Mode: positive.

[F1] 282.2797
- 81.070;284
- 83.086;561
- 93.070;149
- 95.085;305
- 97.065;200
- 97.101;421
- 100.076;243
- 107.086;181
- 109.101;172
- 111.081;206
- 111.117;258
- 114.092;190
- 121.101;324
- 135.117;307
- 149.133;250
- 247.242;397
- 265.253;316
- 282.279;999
Tentatively the lipid FA 18:1 amide (C18H35NO, [M+H]+). (p = 0.52). Retention 0.1 min.
Annotated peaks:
- m/z 81.070 C6H9+
- m/z 83.086 C6H11+ (loss of C12H25NO)
- m/z 93.070 C7H9+ (loss of C11H27NO)
- m/z 95.085 C7H11+ (loss of C11H25NO)
- m/z 97.065 C6H9O+ (loss of C12H27N)
- m/z 97.101 C7H13+ (loss of C11H23NO)
- m/z 100.076 C5H10NO+ (loss of C13H26)
- m/z 107.086 C8H11+ (loss of C10H25NO)
- m/z 109.101 C8H13+ (loss of C10H23NO)
- m/z 111.081 C7H11O+ (loss of C11H25N)
- m/z 111.117 C8H15+ (loss of C10H21NO)
- m/z 114.092 C6H12NO+ (loss of C12H24)
- m/z 121.101 C9H13+ (loss of C9H23NO)
- m/z 135.117 C10H15+ (loss of C8H21NO)
- m/z 149.133 C11H17+ (loss of C7H19NO)
- m/z 247.242 C18H31+ (loss of H2O + NH3)
- m/z 265.253 C18H33O+ (loss of NH3)
- m/z 282.279 C18H36NO+ (precursor)

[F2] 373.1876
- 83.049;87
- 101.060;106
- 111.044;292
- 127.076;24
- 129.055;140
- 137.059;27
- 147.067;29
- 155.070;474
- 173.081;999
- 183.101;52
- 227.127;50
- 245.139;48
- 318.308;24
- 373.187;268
Ion C18H29O8+, likely [M+H]+ of C18H28O8; structure open. (p = 0.87). Retention 0.3 min.
Annotated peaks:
- m/z 83.049 C5H7O+
- m/z 101.060 C5H9O2+
- m/z 111.044 C6H7O2+
- m/z 129.055 C6H9O3+
- m/z 155.070 C8H11O3+
- m/z 173.081 C8H13O4+
- m/z 183.101 C10H15O3+ (loss of C8H14O5)
- m/z 227.127 C12H19O4+ (loss of C6H10O4)
- m/z 245.139 C12H21O5+ (loss of C6H8O3)
- m/z 373.187 C18H29O8+ (precursor)
Possible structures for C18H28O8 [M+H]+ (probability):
- O=C1CCCCC(=O)OCCOC(=O)CCCCC(=O)OCCCCO1 (in silico) 0.12
- O=C1CCCCC(=O)OCCCCOC(=O)CCC(=O)OCCCCO1 (in silico) 0.03
- other 0.85

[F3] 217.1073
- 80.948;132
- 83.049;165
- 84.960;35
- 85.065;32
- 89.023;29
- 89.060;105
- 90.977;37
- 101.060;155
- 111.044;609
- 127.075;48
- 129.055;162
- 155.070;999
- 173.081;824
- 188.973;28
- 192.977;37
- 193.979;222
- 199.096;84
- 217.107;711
[M+H]+ of C10H16O5; best candidate, uncertain: Lactone G (AA-DEG), O=C1CCCCC(=O)OCCOCCO1. (p = 0.50). Retention 0.6 min.
Annotated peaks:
- m/z 83.049 C5H7O+ (loss of C5H10O4)
- m/z 89.060 C4H9O2+ (loss of C6H8O3)
- m/z 101.060 C5H9O2+ (loss of C5H8O3)
- m/z 111.044 C6H7O2+ (loss of C4H10O3)
- m/z 127.075 C7H11O2+ (loss of C3H6O3)
- m/z 129.055 C6H9O3+ (loss of C4H8O2)
- m/z 155.070 C8H11O3+ (loss of C2H6O2)
- m/z 173.081 C8H13O4+ (loss of C2H4O)
- m/z 199.096 C10H15O4+ (loss of H2O)
- m/z 217.107 C10H17O5+ (precursor)
Possible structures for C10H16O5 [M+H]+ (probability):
- Lactone G (AA-DEG), O=C1CCCCC(=O)OCCOCCO1 0.50
- other 0.50

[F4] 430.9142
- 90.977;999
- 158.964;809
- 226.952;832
Reads as inorganic or metal-containing ion. (p = 0.80). Retention 0.6 min.

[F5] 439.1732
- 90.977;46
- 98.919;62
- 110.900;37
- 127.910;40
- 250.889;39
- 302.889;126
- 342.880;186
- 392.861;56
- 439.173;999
Composition C20H32KO8+; not identified further. This ion alone may not settle the call. Retention 0.6 min.

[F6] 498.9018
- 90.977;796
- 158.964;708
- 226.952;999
Reads as salt cluster ion (C7H3O10F6Na6+). (p = 0.96). Retention 0.6 min.

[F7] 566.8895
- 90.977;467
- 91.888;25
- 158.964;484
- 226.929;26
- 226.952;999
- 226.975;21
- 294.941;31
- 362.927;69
Reads as inorganic or metal-containing ion. (p = 0.80). Retention 0.6 min.

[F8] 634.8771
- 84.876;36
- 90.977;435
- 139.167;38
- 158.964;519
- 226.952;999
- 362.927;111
Reads as inorganic or metal-containing ion. (p = 0.80). Retention 0.6 min.

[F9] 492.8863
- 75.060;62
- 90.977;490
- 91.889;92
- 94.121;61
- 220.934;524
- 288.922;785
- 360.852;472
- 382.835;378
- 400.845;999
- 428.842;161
Reads as inorganic or metal-containing ion. (p = 0.80). Retention 0.6 min.

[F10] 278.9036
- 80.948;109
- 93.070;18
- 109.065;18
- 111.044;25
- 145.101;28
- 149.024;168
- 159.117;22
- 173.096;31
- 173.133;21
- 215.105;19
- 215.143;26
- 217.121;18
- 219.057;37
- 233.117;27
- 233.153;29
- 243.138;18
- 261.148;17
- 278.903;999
No annotation. Retention 0.6 min.

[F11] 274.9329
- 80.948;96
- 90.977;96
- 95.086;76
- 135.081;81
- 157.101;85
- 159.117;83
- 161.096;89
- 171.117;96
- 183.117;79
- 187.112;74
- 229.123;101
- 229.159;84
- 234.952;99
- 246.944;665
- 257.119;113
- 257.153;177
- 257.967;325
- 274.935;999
Reads as inorganic or metal-containing ion. (p = 0.80). Retention 0.6 min.

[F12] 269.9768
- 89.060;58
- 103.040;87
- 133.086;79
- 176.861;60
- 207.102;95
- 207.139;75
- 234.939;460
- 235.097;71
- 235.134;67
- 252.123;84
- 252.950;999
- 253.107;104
Ion formula probably C10H9BrNO3+. This scan alone may not settle the call. (p = 0.78). Retention 0.6 min.
Annotated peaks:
- m/z 103.040 C4H7O3+ (loss of C6H2BrN)
- m/z 252.950 C10H6BrO3+ (loss of NH3)

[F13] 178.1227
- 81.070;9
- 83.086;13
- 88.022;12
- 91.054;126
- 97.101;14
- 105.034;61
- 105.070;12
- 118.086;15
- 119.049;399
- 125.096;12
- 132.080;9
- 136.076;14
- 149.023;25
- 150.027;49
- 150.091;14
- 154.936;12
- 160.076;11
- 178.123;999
[M]+ of C11H16NO; best candidate, uncertain: trimethyl(phenacyl)azanium, C[N+](C)(C)CC(=O)c1ccccc1. (p = 0.50). Retention 0.7 min.
Annotated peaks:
- m/z 91.054 C7H7+ (loss of C4H9NO)
- m/z 105.034 C7H5O+ (loss of C4H11N)
- m/z 119.049 C8H7O+ (loss of C3H9N)
- m/z 178.123 C11H16NO+ (precursor)
Possible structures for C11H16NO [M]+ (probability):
- trimethyl(phenacyl)azanium, C[N+](C)(C)CC(=O)c1ccccc1 0.50
- other 0.50

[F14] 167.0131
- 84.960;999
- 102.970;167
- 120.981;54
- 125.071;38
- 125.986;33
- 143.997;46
Reads as inorganic or metal-containing ion. (p = 0.80). Retention 0.7 min.

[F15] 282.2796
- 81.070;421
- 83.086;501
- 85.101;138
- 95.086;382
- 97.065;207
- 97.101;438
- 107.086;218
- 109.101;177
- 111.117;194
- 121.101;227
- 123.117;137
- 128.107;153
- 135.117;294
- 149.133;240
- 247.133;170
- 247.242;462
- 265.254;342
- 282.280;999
Tentatively the lipid FA 18:1 amide (C18H35NO, [M+H]+). (p = 0.52). Retention 1.0 min.
Annotated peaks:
- m/z 81.070 C6H9+
- m/z 83.086 C6H11+ (loss of C12H25NO)
- m/z 85.101 C6H13+ (loss of C12H23NO)
- m/z 95.086 C7H11+ (loss of C11H25NO)
- m/z 97.065 C6H9O+ (loss of C12H27N)
- m/z 97.101 C7H13+ (loss of C11H23NO)
- m/z 107.086 C8H11+ (loss of C10H25NO)
- m/z 109.101 C8H13+ (loss of C10H23NO)
- m/z 111.117 C8H15+ (loss of C10H21NO)
- m/z 121.101 C9H13+ (loss of C9H23NO)
- m/z 123.117 C9H15+ (loss of C9H21NO)
- m/z 128.107 C7H14NO+ (loss of C11H22)
- m/z 135.117 C10H15+ (loss of C8H21NO)
- m/z 149.133 C11H17+ (loss of C7H19NO)
- m/z 247.242 C18H31+ (loss of H2O + NH3)
- m/z 265.254 C18H33O+ (loss of NH3)
- m/z 282.280 C18H36NO+ (precursor)

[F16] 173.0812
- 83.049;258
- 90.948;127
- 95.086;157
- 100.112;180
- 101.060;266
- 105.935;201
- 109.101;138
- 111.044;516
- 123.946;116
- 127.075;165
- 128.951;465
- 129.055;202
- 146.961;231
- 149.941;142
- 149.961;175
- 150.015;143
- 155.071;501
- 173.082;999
Composition C8H13O4+; not identified further. Possibly formed in the source. Retention 1.1 min.

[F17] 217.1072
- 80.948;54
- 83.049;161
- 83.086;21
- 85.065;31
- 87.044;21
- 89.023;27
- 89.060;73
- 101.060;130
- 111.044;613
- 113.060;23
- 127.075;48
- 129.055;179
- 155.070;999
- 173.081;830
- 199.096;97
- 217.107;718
[M+H]+ of C10H16O5; best candidate, uncertain: Lactone G (AA-DEG), O=C1CCCCC(=O)OCCOCCO1. (p = 0.51). Retention 2.8 min.
Annotated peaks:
- m/z 83.049 C5H7O+ (loss of C5H10O4)
- m/z 89.060 C4H9O2+ (loss of C6H8O3)
- m/z 101.060 C5H9O2+ (loss of C5H8O3)
- m/z 111.044 C6H7O2+ (loss of C4H10O3)
- m/z 127.075 C7H11O2+ (loss of C3H6O3)
- m/z 129.055 C6H9O3+ (loss of C4H8O2)
- m/z 155.070 C8H11O3+ (loss of C2H6O2)
- m/z 173.081 C8H13O4+ (loss of C2H4O)
- m/z 199.096 C10H15O4+ (loss of H2O)
- m/z 217.107 C10H17O5+ (precursor)
Possible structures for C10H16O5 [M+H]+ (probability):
- Lactone G (AA-DEG), O=C1CCCCC(=O)OCCOCCO1 0.51
- other 0.49

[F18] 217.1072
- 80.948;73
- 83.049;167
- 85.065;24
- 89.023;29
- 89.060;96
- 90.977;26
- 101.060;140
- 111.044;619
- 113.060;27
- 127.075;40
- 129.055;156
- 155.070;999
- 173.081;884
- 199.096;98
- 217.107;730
[M+H]+ of C10H16O5; best candidate, uncertain: Lactone G (AA-DEG), O=C1CCCCC(=O)OCCOCCO1. (p = 0.51). Retention 3.1 min.
Annotated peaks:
- m/z 83.049 C5H7O+ (loss of C5H10O4)
- m/z 89.060 C4H9O2+ (loss of C6H8O3)
- m/z 101.060 C5H9O2+ (loss of C5H8O3)
- m/z 111.044 C6H7O2+ (loss of C4H10O3)
- m/z 129.055 C6H9O3+ (loss of C4H8O2)
- m/z 155.070 C8H11O3+ (loss of C2H6O2)
- m/z 173.081 C8H13O4+ (loss of C2H4O)
- m/z 199.096 C10H15O4+ (loss of H2O)
- m/z 217.107 C10H17O5+ (precursor)
Possible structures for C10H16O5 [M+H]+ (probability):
- Lactone G (AA-DEG), O=C1CCCCC(=O)OCCOCCO1 0.51
- other 0.49

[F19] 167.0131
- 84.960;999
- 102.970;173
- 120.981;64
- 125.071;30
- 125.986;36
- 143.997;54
Reads as inorganic or metal-containing ion. (p = 0.80). Retention 3.5 min.

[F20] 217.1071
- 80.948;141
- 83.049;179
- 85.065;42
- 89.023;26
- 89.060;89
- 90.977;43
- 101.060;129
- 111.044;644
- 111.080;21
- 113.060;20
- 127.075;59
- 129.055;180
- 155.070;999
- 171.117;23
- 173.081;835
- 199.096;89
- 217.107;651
[M+H]+ of C10H16O5; best candidate, uncertain: Lactone G (AA-DEG), O=C1CCCCC(=O)OCCOCCO1. (p = 0.51). Retention 3.7 min.
Annotated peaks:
- m/z 83.049 C5H7O+ (loss of C5H10O4)
- m/z 85.065 C5H9O+ (loss of C5H8O4)
- m/z 89.060 C4H9O2+ (loss of C6H8O3)
- m/z 101.060 C5H9O2+ (loss of C5H8O3)
- m/z 111.044 C6H7O2+ (loss of C4H10O3)
- m/z 127.075 C7H11O2+ (loss of C3H6O3)
- m/z 129.055 C6H9O3+ (loss of C4H8O2)
- m/z 155.070 C8H11O3+ (loss of C2H6O2)
- m/z 173.081 C8H13O4+ (loss of C2H4O)
- m/z 199.096 C10H15O4+ (loss of H2O)
- m/z 217.107 C10H17O5+ (precursor)
Possible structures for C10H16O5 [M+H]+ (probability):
- Lactone G (AA-DEG), O=C1CCCCC(=O)OCCOCCO1 0.51
- other 0.49

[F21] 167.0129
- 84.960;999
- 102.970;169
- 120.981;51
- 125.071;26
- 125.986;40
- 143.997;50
Reads as inorganic or metal-containing ion. (p = 0.80). Retention 4.1 min.

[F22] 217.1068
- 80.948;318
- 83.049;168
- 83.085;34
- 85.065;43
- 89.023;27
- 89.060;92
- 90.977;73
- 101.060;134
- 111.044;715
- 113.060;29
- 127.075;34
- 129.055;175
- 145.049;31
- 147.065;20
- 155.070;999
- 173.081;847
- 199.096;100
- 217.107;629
Ion C10H17O5+, likely [M+H]+ of C10H16O5; structure open. (p = 0.78). Retention 4.7 min.
Annotated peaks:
- m/z 83.049 C5H7O+ (loss of C5H10O4)
- m/z 85.065 C5H9O+ (loss of C5H8O4)
- m/z 89.060 C4H9O2+ (loss of C6H8O3)
- m/z 101.060 C5H9O2+ (loss of C5H8O3)
- m/z 111.044 C6H7O2+ (loss of C4H10O3)
- m/z 129.055 C6H9O3+ (loss of C4H8O2)
- m/z 155.070 C8H11O3+ (loss of C2H6O2)
- m/z 173.081 C8H13O4+ (loss of C2H4O)
- m/z 199.096 C10H15O4+ (loss of H2O)
- m/z 217.107 C10H17O5+ (precursor)
Possible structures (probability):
- Lactone G (AA-DEG), O=C1CCCCC(=O)OCCOCCO1 as [M+H]+ 0.29
- bis(2-hydroxyethyl) hexanedioate, O=C(CCCCC(=O)OCCO)OCCO as [M+H-H2O]+ 0.05
- other 0.66

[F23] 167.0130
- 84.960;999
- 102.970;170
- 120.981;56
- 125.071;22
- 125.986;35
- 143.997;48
Reads as inorganic or metal-containing ion. (p = 0.80). Retention 5.0 min.

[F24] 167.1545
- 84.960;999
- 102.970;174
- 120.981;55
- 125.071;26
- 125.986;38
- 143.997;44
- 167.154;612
Ion formula probably C10H19N2+. The call may need more than this one scan. Some main peaks are unassigned, so the spectrum may be mixed. Retention 5.1 min.

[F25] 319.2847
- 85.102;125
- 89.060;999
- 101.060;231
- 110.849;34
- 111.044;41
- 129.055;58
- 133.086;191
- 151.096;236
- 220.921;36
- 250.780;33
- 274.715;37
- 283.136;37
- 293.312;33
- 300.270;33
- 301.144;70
[M+H]+ of C18H38O4; probably Triethylene Glycol Monododecyl Ether, CCCCCCCCCCCCOCCOCCOCCO or a near isomer. (p = 0.76). Retention 5.3 min.
Annotated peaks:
- m/z 85.102 C6H13+
- m/z 101.060 C5H9O2+
- m/z 151.096 C6H15O4+ (loss of C12H24)
Possible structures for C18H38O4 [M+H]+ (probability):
- Triethylene Glycol Monododecyl Ether, CCCCCCCCCCCCOCCOCCOCCO 0.76
- other 0.24

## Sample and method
MS platform: Q Exactive
Study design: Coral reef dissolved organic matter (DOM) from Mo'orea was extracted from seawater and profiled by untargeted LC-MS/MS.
Run type: blank
Method: Q Exactive LC-MS/MS, PPL extract
Dataset: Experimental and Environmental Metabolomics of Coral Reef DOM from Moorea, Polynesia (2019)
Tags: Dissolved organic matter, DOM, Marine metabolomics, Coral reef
